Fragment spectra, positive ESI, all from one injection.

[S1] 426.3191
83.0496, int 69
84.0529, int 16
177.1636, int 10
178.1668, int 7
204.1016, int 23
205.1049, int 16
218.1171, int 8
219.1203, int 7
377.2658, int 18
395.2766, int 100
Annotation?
Composition C27H41N2O2+; not identified further. The selected precursor is its M+1 isotope peak. Eluted at 380 s.

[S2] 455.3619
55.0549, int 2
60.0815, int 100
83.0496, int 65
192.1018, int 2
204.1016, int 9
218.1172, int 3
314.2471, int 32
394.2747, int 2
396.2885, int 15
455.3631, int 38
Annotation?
Ion formula probably C29H47N2O2+. A better scan would help confirm this. Eluted at 385 s.

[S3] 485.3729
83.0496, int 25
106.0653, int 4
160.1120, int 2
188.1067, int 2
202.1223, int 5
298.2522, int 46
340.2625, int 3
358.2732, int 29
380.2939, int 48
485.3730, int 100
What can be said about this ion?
Main product ions: 380.2939 C26H38NO+, 298.2522 C21H32N+. Likely formula C30H48N2O3 ([M+H]+, ion C30H49N2O3+). Class: Steroids and steroid derivatives. Eluted at 379 s.

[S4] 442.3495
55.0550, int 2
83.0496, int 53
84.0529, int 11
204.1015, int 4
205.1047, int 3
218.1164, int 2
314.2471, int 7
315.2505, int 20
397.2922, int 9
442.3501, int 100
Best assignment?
Likely formula C28H44N2O2 ([M+H]+, ion C28H45N2O2+). Class: Steroids and steroid derivatives. The selected precursor is its M+1 isotope peak. Eluted at 380 s.

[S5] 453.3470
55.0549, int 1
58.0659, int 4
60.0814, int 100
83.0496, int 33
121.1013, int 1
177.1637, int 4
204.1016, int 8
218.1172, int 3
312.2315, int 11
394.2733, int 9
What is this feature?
Ion formula probably C29H45N2O2+. A better scan would help confirm this. Eluted at 386 s.

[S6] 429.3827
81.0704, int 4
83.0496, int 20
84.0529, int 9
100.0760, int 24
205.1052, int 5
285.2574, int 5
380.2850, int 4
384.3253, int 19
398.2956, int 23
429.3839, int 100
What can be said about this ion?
Main product ions: 100.0760 C5H10NO+, 83.0496 C5H7O+. [M+H]+ of C28H48N2O; a weak lead is Epipachysamine E, CC(C)=CC(=O)NC1CCC2(C)C(CCC3C2CCC2(C)C3CCC2C(C)N(C)C)C1 or something close to it. Class: Steroids and steroid derivatives. Eluted at 379 s.
Chance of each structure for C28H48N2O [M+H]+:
  Epipachysamine E, CC(C)=CC(=O)NC1CCC2(C)C(CCC3C2CCC2(C)C3CCC2C(C)N(C)C)C1 0.28
  CC(C)=CC(=O)NC(C)C1CCC2C3CCC4CC(N(C)C)CCC4(C)C3CCC12C 0.05
  CC=C(C)C(=O)NC1CCC2(C)C(CCC3C2CCC2(C)C3CCC2C(C)N(C)C)C1 0.04
  other 0.63

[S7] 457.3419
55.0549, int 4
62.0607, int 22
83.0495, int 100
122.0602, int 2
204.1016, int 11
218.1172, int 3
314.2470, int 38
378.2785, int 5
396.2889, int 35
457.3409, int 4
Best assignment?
Main product ions: 314.2470 C21H32NO+, 83.0495 C5H7O+. Likely formula C28H44N2O3 ([M+H]+, ion C28H45N2O3+). Class: Steroids and steroid derivatives. Eluted at 386 s.

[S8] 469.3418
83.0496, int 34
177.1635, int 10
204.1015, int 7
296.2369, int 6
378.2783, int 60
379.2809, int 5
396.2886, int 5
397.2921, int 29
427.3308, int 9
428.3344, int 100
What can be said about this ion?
Ion formula probably C29H45N2O3+. Some main peaks are unassigned, so the spectrum may be mixed. Eluted at 379 s.

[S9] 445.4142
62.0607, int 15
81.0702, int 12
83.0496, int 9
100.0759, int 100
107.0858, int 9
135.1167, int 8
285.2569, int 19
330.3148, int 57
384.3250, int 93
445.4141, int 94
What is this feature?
Formula candidates: C29H53N2O+ (65% of fragment height). Low-mass fragments fit 107.0858 C8H11+, 100.0759 C5H10NO+, 81.0702 C6H9+. Eluted at 385 s.

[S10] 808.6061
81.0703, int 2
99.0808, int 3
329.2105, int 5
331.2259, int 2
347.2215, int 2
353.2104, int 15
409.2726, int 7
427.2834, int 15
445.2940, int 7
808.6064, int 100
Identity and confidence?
Low-mass fragments fit 99.0808 C6H11O+, 81.0703 C6H9+. Eluted at 384 s.

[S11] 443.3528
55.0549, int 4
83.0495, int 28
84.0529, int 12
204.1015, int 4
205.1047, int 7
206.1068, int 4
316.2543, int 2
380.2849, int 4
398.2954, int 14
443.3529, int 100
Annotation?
Neutral losses: C2H7N to 398.2954. Low-mass fragments fit 83.0495 C5H7O+. Eluted at 383 s.

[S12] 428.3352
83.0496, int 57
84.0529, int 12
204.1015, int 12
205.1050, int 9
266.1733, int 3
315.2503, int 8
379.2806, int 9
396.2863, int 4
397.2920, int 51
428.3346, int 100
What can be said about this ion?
Ion formula probably C27H43N2O2+. The selected precursor is its M+1 isotope peak. Eluted at 380 s.

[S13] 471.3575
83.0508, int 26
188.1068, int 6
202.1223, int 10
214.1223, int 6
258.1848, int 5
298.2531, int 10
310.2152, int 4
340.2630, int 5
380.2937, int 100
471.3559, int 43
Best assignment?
Formula candidates: C29H47N2O3+ (76% of fragment height). If right, neutral C29H46N2O3, [M+H]+. Neutral losses: C3H9NO2 to 380.2937. Eluted at 378 s.

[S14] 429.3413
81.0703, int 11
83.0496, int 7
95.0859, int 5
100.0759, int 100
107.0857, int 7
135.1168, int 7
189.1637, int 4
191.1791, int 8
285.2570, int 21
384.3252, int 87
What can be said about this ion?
Low-mass fragments fit 135.1168 C10H15+, 107.0857 C8H11+, 100.0759 C5H10NO+. Eluted at 380 s.

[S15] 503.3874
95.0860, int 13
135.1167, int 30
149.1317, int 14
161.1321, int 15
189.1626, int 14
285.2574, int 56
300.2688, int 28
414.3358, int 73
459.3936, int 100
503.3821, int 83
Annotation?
Low-mass fragments fit 161.1321 C12H17+, 135.1167 C10H15+. Eluted at 382 s.

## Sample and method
Source: Sarcococca ruscifolia
Acquired on: Orbitrap Fusion
Sample: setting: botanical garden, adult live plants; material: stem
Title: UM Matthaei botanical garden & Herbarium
